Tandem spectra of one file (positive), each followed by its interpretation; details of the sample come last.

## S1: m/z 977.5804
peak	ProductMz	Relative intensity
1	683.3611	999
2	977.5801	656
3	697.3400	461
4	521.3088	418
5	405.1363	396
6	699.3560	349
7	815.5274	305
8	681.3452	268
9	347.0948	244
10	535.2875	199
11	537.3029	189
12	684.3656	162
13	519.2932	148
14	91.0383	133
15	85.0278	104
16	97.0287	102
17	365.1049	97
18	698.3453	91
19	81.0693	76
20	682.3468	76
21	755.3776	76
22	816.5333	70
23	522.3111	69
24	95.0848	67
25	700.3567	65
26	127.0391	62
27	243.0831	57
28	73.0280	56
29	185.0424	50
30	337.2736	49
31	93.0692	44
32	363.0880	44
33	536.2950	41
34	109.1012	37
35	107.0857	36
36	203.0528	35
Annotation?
Fragments with one fitting formula: 127.0391 C6H7O3+, 97.0287 C5H5O2+, 73.0280 C3H5O2+. Eluted at 467 s.

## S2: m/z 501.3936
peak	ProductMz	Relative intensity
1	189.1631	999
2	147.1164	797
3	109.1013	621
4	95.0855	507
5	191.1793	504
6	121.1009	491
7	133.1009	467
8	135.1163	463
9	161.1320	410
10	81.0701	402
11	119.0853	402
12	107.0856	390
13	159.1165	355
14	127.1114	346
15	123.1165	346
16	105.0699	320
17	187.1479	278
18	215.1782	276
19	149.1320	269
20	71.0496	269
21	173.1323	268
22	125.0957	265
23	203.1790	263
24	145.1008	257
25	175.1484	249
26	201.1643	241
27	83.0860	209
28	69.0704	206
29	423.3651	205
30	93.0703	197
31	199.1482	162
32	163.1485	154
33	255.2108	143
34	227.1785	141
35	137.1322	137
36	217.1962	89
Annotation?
Fragments with one fitting formula: 173.1323 C13H17+, 163.1485 C12H19+, 159.1165 C12H15+, 137.1322 C10H17+, 119.0853 C9H11+, 109.1013 C8H13+, 107.0856 C8H11+, 105.0699 C8H9+, 95.0855 C7H11+, 93.0703 C7H9+, 83.0860 C6H11+, 81.0701 C6H9+, 71.0496 C4H7O+, 69.0704 C5H9+. Eluted at 479 s.

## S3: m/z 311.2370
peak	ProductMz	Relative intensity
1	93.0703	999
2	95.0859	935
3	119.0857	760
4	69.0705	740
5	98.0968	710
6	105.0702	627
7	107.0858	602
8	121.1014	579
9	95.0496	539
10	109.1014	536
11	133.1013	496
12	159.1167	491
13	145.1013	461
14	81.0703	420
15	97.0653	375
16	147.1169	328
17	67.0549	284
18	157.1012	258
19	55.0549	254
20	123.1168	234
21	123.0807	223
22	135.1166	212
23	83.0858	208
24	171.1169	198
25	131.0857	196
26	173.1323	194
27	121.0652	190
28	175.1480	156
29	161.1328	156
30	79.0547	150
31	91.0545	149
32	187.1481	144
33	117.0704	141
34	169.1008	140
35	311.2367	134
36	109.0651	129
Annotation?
Fragments with one fitting formula: 173.1323 C13H17+, 171.1169 C13H15+, 169.1008 C13H13+, 161.1328 C12H17+, 159.1167 C12H15+, 157.1012 C12H13+, 131.0857 C10H11+, 123.0807 C8H11O+, 121.0652 C8H9O+, 119.0857 C9H11+, 117.0704 C9H9+, 109.1014 C8H13+, 109.0651 C7H9O+, 107.0858 C8H11+, 105.0702 C8H9+, 98.0968 C6H12N+, 97.0653 C6H9O+, 95.0859 C7H11+, 95.0496 C6H7O+, 93.0703 C7H9+, 91.0545 C7H7+, 83.0858 C6H11+, 81.0703 C6H9+, 79.0547 C6H7+, 69.0705 C5H9+, 67.0549 C5H7+, 55.0549 C4H7+. Eluted at 471 s.

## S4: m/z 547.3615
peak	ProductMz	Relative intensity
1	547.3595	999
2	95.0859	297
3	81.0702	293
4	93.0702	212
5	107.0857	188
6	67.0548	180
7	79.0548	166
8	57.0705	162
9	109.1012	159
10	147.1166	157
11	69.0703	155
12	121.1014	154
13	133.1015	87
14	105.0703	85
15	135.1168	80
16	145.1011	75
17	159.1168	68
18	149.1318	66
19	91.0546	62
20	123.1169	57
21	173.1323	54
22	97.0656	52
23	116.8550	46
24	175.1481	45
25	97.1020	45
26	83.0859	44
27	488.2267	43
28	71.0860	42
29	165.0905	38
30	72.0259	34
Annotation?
Fragments with one fitting formula: 173.1323 C13H17+, 159.1168 C12H15+, 109.1012 C8H13+, 107.0857 C8H11+, 105.0703 C8H9+, 95.0859 C7H11+, 93.0702 C7H9+, 91.0546 C7H7+, 83.0859 C6H11+, 81.0702 C6H9+, 79.0548 C6H7+, 71.0860 C5H11+, 69.0703 C5H9+, 67.0548 C5H7+, 57.0705 C4H9+. Often a marker: 91.0546 (benzyl or tropylium); isomers are possible. Eluted at 466 s.

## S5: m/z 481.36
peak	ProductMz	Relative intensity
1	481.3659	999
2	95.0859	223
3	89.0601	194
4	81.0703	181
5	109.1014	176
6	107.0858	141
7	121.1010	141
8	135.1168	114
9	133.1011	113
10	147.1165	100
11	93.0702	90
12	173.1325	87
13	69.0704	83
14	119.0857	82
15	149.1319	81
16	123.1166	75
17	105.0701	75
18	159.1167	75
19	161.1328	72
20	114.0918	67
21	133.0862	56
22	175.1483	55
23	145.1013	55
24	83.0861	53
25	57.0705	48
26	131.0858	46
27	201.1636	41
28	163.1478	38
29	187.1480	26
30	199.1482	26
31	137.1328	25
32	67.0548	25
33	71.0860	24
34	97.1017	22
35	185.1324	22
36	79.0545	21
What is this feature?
Fragments with one fitting formula: 173.1325 C13H17+, 163.1478 C12H19+, 161.1328 C12H17+, 159.1167 C12H15+, 137.1328 C10H17+, 131.0858 C10H11+, 119.0857 C9H11+, 114.0918 C6H12NO+, 109.1014 C8H13+, 107.0858 C8H11+, 105.0701 C8H9+, 97.1017 C7H13+, 95.0859 C7H11+, 93.0702 C7H9+, 89.0601 C4H9O2+, 83.0861 C6H11+, 81.0703 C6H9+, 79.0545 C6H7+, 71.0860 C5H11+, 69.0704 C5H9+, 67.0548 C5H7+, 57.0705 C4H9+. Often a marker: 89.0601 (polyethylene glycol unit); isomers are possible. Eluted at 467 s.

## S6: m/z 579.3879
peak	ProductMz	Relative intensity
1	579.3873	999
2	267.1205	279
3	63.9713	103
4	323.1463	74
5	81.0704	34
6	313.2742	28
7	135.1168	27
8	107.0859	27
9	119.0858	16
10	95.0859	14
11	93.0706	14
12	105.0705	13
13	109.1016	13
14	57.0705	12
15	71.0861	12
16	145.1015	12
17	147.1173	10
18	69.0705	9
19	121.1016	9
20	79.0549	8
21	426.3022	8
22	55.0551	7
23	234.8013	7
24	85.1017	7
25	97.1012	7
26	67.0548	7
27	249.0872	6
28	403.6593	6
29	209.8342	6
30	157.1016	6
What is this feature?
Fragments with one fitting formula: 119.0858 C9H11+, 107.0859 C8H11+, 95.0859 C7H11+, 81.0704 C6H9+. Eluted at 469 s.

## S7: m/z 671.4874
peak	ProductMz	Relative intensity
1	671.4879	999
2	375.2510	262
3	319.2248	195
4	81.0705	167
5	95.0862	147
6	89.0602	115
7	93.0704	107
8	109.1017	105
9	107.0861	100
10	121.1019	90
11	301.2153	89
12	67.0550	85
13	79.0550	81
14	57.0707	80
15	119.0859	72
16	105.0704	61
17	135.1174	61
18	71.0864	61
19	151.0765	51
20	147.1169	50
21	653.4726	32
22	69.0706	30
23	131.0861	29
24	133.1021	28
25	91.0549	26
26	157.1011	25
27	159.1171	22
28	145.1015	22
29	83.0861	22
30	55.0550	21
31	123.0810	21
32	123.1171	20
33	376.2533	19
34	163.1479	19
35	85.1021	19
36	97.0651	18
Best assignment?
Fragments with one fitting formula: 163.1479 C12H19+, 159.1171 C12H15+, 157.1011 C12H13+, 131.0861 C10H11+, 123.0810 C8H11O+, 119.0859 C9H11+, 109.1017 C8H13+, 107.0861 C8H11+, 105.0704 C8H9+, 97.0651 C6H9O+, 95.0862 C7H11+, 93.0704 C7H9+, 91.0549 C7H7+, 89.0602 C4H9O2+, 83.0861 C6H11+, 81.0705 C6H9+. Often a marker: 89.0602 (polyethylene glycol unit); isomers are possible. Eluted at 474 s.

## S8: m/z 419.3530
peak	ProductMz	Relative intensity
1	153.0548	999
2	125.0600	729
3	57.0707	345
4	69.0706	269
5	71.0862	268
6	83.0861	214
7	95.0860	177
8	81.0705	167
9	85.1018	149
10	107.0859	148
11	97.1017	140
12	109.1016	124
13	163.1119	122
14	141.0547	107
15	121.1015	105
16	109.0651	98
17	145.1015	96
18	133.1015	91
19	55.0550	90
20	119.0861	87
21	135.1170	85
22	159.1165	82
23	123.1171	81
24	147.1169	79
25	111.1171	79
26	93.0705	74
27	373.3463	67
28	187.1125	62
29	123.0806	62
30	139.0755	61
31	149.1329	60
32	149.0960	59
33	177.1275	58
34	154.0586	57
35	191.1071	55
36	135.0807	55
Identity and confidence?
Fragments with one fitting formula: 163.1119 C11H15O+, 159.1165 C12H15+, 153.0548 C8H9O3+, 149.1329 C11H17+, 149.0960 C10H13O+, 141.0547 C7H9O3+, 135.0807 C9H11O+, 125.0600 C7H9O2+, 123.0806 C8H11O+, 119.0861 C9H11+, 111.1171 C8H15+, 109.1016 C8H13+, 109.0651 C7H9O+, 107.0859 C8H11+, 97.1017 C7H13+, 95.0860 C7H11+, 93.0705 C7H9+, 85.1018 C6H13+, 83.0861 C6H11+, 81.0705 C6H9+, 71.0862 C5H11+. Eluted at 474 s.

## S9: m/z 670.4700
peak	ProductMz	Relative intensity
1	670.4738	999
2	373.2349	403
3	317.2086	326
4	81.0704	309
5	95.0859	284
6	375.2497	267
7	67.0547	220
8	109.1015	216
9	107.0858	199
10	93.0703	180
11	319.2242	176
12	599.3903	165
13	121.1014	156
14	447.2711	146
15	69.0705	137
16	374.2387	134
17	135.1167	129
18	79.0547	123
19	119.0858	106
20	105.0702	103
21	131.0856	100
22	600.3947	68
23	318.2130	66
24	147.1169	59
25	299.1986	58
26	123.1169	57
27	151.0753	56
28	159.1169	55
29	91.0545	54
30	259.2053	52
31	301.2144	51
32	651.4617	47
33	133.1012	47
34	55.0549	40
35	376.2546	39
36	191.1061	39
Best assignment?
Fragments with one fitting formula: 159.1169 C12H15+, 131.0856 C10H11+, 119.0858 C9H11+, 109.1015 C8H13+, 107.0858 C8H11+, 105.0702 C8H9+, 95.0859 C7H11+, 93.0703 C7H9+, 91.0545 C7H7+, 81.0704 C6H9+, 79.0547 C6H7+, 69.0705 C5H9+, 67.0547 C5H7+. Eluted at 463 s.

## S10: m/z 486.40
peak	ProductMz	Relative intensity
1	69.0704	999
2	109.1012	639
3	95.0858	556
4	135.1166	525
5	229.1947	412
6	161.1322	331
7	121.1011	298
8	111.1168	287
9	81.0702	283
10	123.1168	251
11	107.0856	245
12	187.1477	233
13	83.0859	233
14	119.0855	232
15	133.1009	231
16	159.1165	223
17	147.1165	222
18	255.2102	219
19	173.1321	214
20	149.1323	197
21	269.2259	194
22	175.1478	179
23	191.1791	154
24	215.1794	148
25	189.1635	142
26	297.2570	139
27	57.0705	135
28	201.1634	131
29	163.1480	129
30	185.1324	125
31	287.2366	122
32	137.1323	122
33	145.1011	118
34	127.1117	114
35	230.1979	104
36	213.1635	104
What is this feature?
Best ion formula, uncertain: C32H53O3+. What was isolated is the M+1 isotope of that ion. (p = 0.63). Eluted at 463 s.

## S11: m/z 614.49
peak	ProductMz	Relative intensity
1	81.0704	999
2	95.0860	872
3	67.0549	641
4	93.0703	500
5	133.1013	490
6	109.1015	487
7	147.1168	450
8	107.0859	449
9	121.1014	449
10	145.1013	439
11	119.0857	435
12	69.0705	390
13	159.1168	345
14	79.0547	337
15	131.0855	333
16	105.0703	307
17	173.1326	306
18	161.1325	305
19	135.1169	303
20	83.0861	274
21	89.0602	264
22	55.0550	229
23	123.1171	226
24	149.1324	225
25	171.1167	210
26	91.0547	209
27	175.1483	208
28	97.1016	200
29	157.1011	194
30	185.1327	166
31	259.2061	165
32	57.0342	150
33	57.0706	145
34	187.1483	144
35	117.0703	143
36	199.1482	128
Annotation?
Fragments with one fitting formula: 173.1326 C13H17+, 171.1167 C13H15+, 161.1325 C12H17+, 159.1168 C12H15+, 157.1011 C12H13+, 149.1324 C11H17+, 131.0855 C10H11+, 119.0857 C9H11+, 117.0703 C9H9+, 109.1015 C8H13+, 107.0859 C8H11+, 105.0703 C8H9+, 97.1016 C7H13+, 95.0860 C7H11+, 93.0703 C7H9+, 91.0547 C7H7+, 89.0602 C4H9O2+, 83.0861 C6H11+, 81.0704 C6H9+, 79.0547 C6H7+, 69.0705 C5H9+, 67.0549 C5H7+, 57.0342 C3H5O+. Often a marker: 91.0547 (benzyl or tropylium), 89.0602 (polyethylene glycol unit); isomers are possible. Eluted at 468 s.

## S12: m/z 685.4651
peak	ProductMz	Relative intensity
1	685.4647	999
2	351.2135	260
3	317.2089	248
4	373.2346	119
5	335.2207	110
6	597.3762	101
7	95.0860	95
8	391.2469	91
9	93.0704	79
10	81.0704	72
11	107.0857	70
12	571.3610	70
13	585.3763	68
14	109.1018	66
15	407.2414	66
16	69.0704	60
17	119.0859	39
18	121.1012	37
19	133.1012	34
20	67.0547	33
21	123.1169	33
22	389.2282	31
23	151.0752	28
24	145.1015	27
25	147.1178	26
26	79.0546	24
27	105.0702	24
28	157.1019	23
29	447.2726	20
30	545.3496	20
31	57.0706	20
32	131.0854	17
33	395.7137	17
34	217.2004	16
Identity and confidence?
Fragments with one fitting formula: 157.1019 C12H13+, 131.0854 C10H11+, 119.0859 C9H11+, 109.1018 C8H13+, 107.0857 C8H11+, 105.0702 C8H9+, 95.0860 C7H11+, 93.0704 C7H9+, 81.0704 C6H9+, 79.0546 C6H7+, 69.0704 C5H9+, 67.0547 C5H7+. Eluted at 459 s.

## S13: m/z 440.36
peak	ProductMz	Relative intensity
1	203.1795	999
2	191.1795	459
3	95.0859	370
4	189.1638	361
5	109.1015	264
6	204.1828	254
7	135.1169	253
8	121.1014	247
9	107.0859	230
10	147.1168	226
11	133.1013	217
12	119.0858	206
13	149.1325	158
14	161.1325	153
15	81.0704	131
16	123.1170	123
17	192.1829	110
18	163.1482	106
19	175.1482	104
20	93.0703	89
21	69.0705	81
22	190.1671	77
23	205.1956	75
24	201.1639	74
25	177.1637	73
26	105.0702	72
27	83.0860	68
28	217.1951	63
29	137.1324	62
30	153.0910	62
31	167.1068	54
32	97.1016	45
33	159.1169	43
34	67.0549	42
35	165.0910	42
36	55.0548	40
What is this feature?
Best ion formula, uncertain: C30H47O2+. What was isolated is the M+1 isotope of that ion. (p = 0.78). Eluted at 465 s.

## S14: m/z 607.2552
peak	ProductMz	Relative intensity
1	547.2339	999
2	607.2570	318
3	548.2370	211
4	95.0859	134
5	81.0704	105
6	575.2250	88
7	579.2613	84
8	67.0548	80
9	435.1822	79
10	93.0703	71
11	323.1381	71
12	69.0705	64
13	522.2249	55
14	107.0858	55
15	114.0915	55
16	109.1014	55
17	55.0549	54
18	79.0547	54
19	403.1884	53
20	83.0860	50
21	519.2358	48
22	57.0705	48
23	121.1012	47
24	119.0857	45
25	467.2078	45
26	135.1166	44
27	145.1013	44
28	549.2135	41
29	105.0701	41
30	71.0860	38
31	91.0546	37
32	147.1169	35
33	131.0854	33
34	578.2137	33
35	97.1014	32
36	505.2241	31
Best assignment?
Fragments with one fitting formula: 114.0915 C6H12NO+, 109.1014 C8H13+, 107.0858 C8H11+, 95.0859 C7H11+, 93.0703 C7H9+, 81.0704 C6H9+, 79.0547 C6H7+, 69.0705 C5H9+, 67.0548 C5H7+, 55.0549 C4H7+. Eluted at 469 s.

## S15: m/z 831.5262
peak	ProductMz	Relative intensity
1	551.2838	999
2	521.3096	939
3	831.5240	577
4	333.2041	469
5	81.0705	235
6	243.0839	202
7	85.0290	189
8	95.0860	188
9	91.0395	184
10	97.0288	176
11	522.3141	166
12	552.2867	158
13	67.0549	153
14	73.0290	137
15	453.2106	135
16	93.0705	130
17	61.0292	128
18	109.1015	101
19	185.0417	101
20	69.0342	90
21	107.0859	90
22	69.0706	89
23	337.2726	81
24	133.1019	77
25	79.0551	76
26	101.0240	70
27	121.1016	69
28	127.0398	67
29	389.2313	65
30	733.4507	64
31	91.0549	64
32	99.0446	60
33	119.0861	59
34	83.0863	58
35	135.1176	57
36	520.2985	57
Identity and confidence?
Fragments with one fitting formula: 119.0861 C9H11+, 109.1015 C8H13+, 107.0859 C8H11+, 101.0240 C4H5O3+, 99.0446 C5H7O2+, 97.0288 C5H5O2+, 95.0860 C7H11+, 93.0705 C7H9+, 91.0549 C7H7+, 91.0395 C3H7O3+, 85.0290 C4H5O2+, 81.0705 C6H9+, 73.0290 C3H5O2+, 67.0549 C5H7+. Eluted at 472 s.

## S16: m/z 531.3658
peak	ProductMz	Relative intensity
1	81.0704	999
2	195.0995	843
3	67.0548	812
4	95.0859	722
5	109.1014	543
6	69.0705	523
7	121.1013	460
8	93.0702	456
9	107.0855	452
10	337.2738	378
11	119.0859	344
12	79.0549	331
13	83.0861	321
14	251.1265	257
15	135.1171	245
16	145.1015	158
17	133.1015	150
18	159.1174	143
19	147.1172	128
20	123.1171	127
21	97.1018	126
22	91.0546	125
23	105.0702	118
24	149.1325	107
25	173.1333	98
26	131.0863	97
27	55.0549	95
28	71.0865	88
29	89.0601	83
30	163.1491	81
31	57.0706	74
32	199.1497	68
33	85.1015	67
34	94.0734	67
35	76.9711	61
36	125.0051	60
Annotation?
Fragments with one fitting formula: 173.1333 C13H17+, 159.1174 C12H15+, 149.1325 C11H17+, 119.0859 C9H11+, 109.1014 C8H13+, 107.0855 C8H11+, 105.0702 C8H9+, 97.1018 C7H13+, 95.0859 C7H11+, 93.0702 C7H9+, 91.0546 C7H7+, 89.0601 C4H9O2+, 85.1015 C6H13+, 83.0861 C6H11+, 81.0704 C6H9+, 79.0549 C6H7+, 69.0705 C5H9+, 67.0548 C5H7+, 57.0706 C4H9+. Eluted at 476 s.

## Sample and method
Source: Euphorbiaceae
Instrument: Q-Exactive Plus
Preparation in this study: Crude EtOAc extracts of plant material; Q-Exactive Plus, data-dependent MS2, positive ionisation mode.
Method: Q-Exactive Plus, ddMS2, positive mode
Setting: New Caledonia
Extract: ethyl acetate
Material: plant crude extract
Data set: New Caledonian Euphorbiaceae part1
MassIVE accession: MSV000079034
